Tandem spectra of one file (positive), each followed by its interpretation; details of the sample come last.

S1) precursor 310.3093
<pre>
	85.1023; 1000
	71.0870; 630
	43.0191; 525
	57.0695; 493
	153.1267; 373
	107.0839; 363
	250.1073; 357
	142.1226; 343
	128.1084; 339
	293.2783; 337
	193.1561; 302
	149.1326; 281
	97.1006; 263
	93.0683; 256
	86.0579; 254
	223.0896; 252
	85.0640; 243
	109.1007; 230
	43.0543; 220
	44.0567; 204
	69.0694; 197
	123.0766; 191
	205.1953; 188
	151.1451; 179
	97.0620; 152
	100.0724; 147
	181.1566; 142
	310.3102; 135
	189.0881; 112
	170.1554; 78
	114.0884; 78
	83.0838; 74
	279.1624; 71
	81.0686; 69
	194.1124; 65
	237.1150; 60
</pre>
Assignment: Ion formula C20H40NO+; adduct and structure open. This scan alone may not settle the call. Observed at 53.2 min.

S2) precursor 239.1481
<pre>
	45.0338; 1000 (C2H5O+ loss of C8H18O5)
	89.0592; 323 (C4H9O2+ loss of C6H14O4)
	135.0932; 100
	97.0646; 93 (C6H9O+ loss of C4H14O5)
	92.0469; 83
	93.0658; 78
	195.0585; 33
</pre>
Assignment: Tentatively pentaethylene glycol, OCCOCCOCCOCCOCCO (C10H22O6, [M+H]+). Likely class: Organooxygen compounds. Observed at 53.0 min.
Structure candidates for C10H22O6 [M+H]+, most likely first: pentaethylene glycol, OCCOCCOCCOCCOCCO, p=64%; other, p=36%

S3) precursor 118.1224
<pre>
	59.0731; 1000
	44.0499; 903 (C2H6N+ loss of C4H10O)
	58.0653; 843 (C3H8N+ loss of C3H8O)
	72.0804; 812 (C4H10N+ loss of C2H6O)
	45.0340; 603 (C2H5O+ loss of C4H11N)
	100.1117; 405 (C6H14N+ loss of H2O)
	118.1233; 249 (C6H16NO+ (precursor))
	74.0958; 167 (C4H12N+ loss of C2H4O)
	46.0654; 60 (C2H8N+ loss of C4H8O)
	102.0527; 44
</pre>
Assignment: [M+H]+ of C6H15NO, probably N,N-Diethylethanolamine, CCN(CC)CCO. Likely class: Organonitrogen compounds. Observed at 54.0 min.
Structure candidates for C6H15NO [M+H]+, most likely first: N,N-Diethylethanolamine, CCN(CC)CCO, p=80%; other, p=20%

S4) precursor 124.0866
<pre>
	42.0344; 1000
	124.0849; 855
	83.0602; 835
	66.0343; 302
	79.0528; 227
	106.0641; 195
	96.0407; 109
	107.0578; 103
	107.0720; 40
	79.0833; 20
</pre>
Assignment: Candidate ion formulas, none certain: C6H10N3+ (56% of fragment height). If C6H10N3+: main product ions: 83.0602 C4H7N2+, 66.0343 C4H4N+, 42.0344 C2H4N+. Observed at 53.7 min.

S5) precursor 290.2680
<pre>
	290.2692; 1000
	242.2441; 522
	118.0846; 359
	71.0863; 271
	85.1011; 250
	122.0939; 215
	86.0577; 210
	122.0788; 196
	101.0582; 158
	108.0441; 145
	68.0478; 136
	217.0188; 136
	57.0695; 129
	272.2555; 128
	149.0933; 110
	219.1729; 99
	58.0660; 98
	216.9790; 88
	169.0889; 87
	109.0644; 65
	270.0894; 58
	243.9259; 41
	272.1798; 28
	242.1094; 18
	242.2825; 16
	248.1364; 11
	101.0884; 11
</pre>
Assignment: Ion C16H36NO3+, likely [M+H]+ of C16H35NO3; structure open. Observed at 53.1 min.

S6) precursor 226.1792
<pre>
	69.0706; 1000 (C5H9+ loss of C8H15NO2)
	99.0777; 815
	56.0483; 805
	55.0187; 778 (C3H3O+ loss of C10H21NO)
	107.0839; 757
	67.0540; 708 (C5H7+ loss of C8H17NO2)
	81.0700; 701 (C6H9+ loss of C7H15NO2)
	55.0548; 681 (C4H7+ loss of C9H17NO2)
	72.0436; 651 (C3H6NO+ loss of C10H18O)
	100.0752; 632 (C5H10NO+ loss of C8H14O)
	173.1272; 590
	97.0631; 583
	83.0855; 549 (C6H11+ loss of C7H13NO2)
	128.1055; 489
	180.1740; 485 (C12H22N+ loss of CH2O2)
	41.0386; 485 (C3H5+ loss of C10H19NO2)
	97.1004; 463 (C7H13+ loss of C6H11NO2)
	164.0732; 445
	70.0726; 390
	93.0681; 372
	57.0710; 365
	210.1835; 358
	121.1003; 328 (C9H13+ loss of C4H11NO2)
	148.1167; 298
	98.0926; 275
	43.0544; 266 (C3H7+ loss of C10H17NO2)
	84.0798; 235 (C5H10N+ loss of C8H14O2)
	111.0778; 189
	95.0850; 157 (C7H11+ loss of C6H13NO2)
	149.1309; 110
	131.0810; 102
	95.0508; 97
	56.0727; 69
	81.1014; 41
	56.0823; 35
	99.1236; 33
</pre>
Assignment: Ion C13H24NO2+, likely [M+H]+ of C13H23NO2; structure open. Observed at 53.3 min.

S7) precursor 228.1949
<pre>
	95.0851; 1000 (C7H11+ loss of C6H15NO2)
	81.0710; 952
	55.0543; 823 (C4H7+ loss of C9H19NO2)
	83.0854; 456 (C6H11+ loss of C7H15NO2)
	119.0836; 454
	85.0630; 393
	123.1060; 391
	79.0539; 368 (C6H7+ loss of C7H19NO2)
	175.1482; 329 (C13H19+ loss of 2 H2O + NH3)
	69.0695; 285 (C5H9+ loss of C8H17NO2)
	180.1741; 268 (C12H22N+ loss of CH4O2)
	107.0850; 232 (C8H11+ loss of C5H15NO2)
	109.0995; 188
	91.0567; 161
	67.0521; 144
	210.1821; 114
	81.0969; 73
	59.0477; 60
	137.1311; 54
	97.1027; 46
	123.0783; 40
	183.1911; 25
</pre>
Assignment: Ion C13H26NO2+, likely [M+H]+ of C13H25NO2; structure open. This scan alone may not settle the call. Observed at 53.2 min.

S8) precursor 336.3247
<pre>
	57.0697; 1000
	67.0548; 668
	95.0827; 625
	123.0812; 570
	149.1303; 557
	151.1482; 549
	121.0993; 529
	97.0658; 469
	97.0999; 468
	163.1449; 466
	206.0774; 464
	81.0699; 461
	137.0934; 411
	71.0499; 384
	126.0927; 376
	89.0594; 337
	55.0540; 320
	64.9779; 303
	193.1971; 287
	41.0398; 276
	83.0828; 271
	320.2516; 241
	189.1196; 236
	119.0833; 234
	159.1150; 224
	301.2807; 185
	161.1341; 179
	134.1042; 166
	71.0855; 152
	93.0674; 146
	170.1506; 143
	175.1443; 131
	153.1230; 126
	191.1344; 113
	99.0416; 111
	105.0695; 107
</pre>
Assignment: Tentative composition C22H42NO+. Observed at 53.5 min.

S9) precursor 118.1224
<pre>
	59.0732; 1000
	58.0655; 722 (C3H8N+ loss of C3H8O)
	44.0503; 460 (C2H6N+ loss of C4H10O)
	72.0813; 298 (C4H10N+ loss of C2H6O)
	45.0337; 254 (C2H5O+ loss of C4H11N)
	100.1122; 251 (C6H14N+ loss of H2O)
	118.1223; 161 (C6H16NO+ (precursor))
	74.0967; 129 (C4H12N+ loss of C2H4O)
	46.0662; 48
	74.0590; 29
	70.0660; 22
</pre>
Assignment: [M+H]+ of C6H15NO, probably N,N-Diethylethanolamine, CCN(CC)CCO. Likely class: Organonitrogen compounds. Observed at 53.4 min.
Structure candidates for C6H15NO [M+H]+, most likely first: N,N-Diethylethanolamine, CCN(CC)CCO, p=80%; other, p=20%

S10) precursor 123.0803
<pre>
	81.0704; 1000 (C6H9+ loss of C2H2O)
	43.0184; 730 (C2H3O+ loss of C6H8)
	95.0860; 528 (C7H11+ loss of CO)
	123.0805; 455 (C8H11O+ (precursor))
	57.0703; 261 (C4H9+ loss of C4H2O)
	67.0526; 257
	96.0471; 256
	65.0378; 246 (C5H5+ loss of C3H6O)
	77.0378; 214 (C6H5+ loss of C2H6O)
	93.0679; 156
	79.0423; 154
	69.0343; 147 (C4H5O+ loss of C4H6)
	41.0398; 138
	78.0327; 134
	108.0563; 126 (C7H8O+•)
	79.0522; 110
	82.0527; 97
	95.0599; 85
	95.0448; 78
	43.0531; 58 (C3H7+ loss of C5H4O)
	53.0387; 43 (C4H5+ loss of C4H6O)
	65.0629; 21
</pre>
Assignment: Ion C8H11O+, likely [M+H]+ of C8H10O; structure open. Observed at 53.9 min.
Structure candidates for C8H10O [M+H]+, most likely first: bicyclo[4.2.0]oct-4-en-7-one, O=C1CC2CCC=CC12, p=29%; bicyclo[4.2.0]oct-2-en-7-one, O=C1CC2C=CCCC12, p=10%; 4-methylbicyclo[3.2.0]hept-3-en-6-one, CC1=CCC2CC(=O)C12, p=5%; other, p=56%

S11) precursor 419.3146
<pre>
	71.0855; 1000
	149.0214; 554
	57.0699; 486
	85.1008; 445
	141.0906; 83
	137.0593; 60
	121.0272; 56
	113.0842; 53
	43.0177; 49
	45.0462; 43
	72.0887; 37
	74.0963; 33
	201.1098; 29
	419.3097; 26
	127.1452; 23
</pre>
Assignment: Fragments with one fitting formula: 85.1008 C6H13+, 71.0855 C5H11+, 57.0699 C4H9+. Observed at 53.8 min.

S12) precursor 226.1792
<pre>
	83.0827; 1000
	95.0856; 946 (C7H11+ loss of C6H13NO2)
	81.0694; 915 (C6H9+ loss of C7H15NO2)
	107.0836; 706
	55.0540; 566 (C4H7+ loss of C9H17NO2)
	181.1569; 469
	93.0690; 454 (C7H9+ loss of C6H15NO2)
	191.1386; 442
	79.0535; 441 (C6H7+ loss of C7H17NO2)
	163.1456; 351
	211.0955; 344
	135.1155; 332 (C10H15+ loss of C3H9NO2)
	180.1714; 320
	41.0382; 319 (C3H5+ loss of C10H19NO2)
	72.0802; 312 (C4H10N+ loss of C9H14O2)
	131.0852; 229 (C10H11+ loss of C3H13NO2)
	97.0624; 227
	86.0949; 200
	69.0686; 177
	109.1027; 168
	57.0343; 102 (C3H5O+ loss of C10H19NO)
	124.1089; 99
	110.1045; 87
	95.1117; 68
	198.1825; 56
	181.1882; 52
	211.1491; 24
</pre>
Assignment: Ion formula C13H24NO2+; adduct and structure open. Observed at 53.9 min.

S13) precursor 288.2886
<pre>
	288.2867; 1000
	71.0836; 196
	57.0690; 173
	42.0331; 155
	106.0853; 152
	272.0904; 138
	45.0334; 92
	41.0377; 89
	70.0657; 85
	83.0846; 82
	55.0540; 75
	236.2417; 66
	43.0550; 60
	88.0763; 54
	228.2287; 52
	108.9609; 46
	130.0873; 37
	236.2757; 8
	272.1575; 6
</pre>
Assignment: Fragments with one fitting formula: 106.0853 C4H12NO2+, 88.0763 C4H10NO+, 83.0846 C6H11+, 70.0657 C4H8N+, 57.0690 C4H9+, 55.0540 C4H7+, 45.0334 C2H5O+, 43.0550 C3H7+, 42.0331 C2H4N+, 41.0377 C3H5+. Possible markers: 70.0657 (proline immonium). Observed at 53.9 min.

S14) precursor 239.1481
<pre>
	45.0339; 1000 (C2H5O+ loss of C8H18O5)
	89.0595; 266 (C4H9O2+ loss of C6H14O4)
	133.0826; 130
	123.0894; 52
	180.0954; 28
	124.1092; 23
</pre>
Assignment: Tentatively pentaethylene glycol, OCCOCCOCCOCCOCCO (C10H22O6, [M+H]+). Likely class: Organooxygen compounds. Observed at 53.6 min.
Structure candidates for C10H22O6 [M+H]+, most likely first: pentaethylene glycol, OCCOCCOCCOCCOCCO, p=66%; other, p=34%

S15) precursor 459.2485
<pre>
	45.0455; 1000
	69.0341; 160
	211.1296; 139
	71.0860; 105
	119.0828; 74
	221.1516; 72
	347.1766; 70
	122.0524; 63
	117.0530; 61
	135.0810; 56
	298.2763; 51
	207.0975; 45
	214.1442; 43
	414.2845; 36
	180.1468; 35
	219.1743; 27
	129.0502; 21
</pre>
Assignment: Fragments with one fitting formula: 135.0810 C9H11O+, 71.0860 C5H11+, 69.0341 C4H5O+. Observed at 53.6 min.

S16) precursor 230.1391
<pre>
	230.1384; 1000 (C12H16N5+ (precursor))
	124.0870; 434 (C6H10N3+ loss of C6H6N2)
	148.0847; 142
	82.0656; 137 (C5H8N+ loss of C7H8N4)
	149.0812; 109 (C7H9N4+ loss of C5H7N)
	42.0342; 93 (C2H4N+ loss of C10H12N4)
	109.0473; 79
	149.0622; 71
	62.0624; 61
	58.0660; 59 (C3H8N+ loss of C9H8N4)
	107.0587; 55
	83.0607; 41 (C4H7N2+ loss of C8H9N3)
	213.0631; 37
	44.0498; 33 (C2H6N+ loss of C10H10N4)
	154.0922; 29
	212.2346; 29
	56.9736; 25
	189.1095; 20
	66.0307; 20
	117.0702; 15
	125.0914; 12
</pre>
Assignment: Tentative composition C12H16N5+. The call may need more than this one scan. Observed at 54.0 min.

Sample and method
Sample origin: Homo sapiens
Mass spectrometer: 6545 Q-TOF LC/MS
Data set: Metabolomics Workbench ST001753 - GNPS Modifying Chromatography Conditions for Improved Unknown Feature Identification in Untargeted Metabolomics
Keywords: GNPS
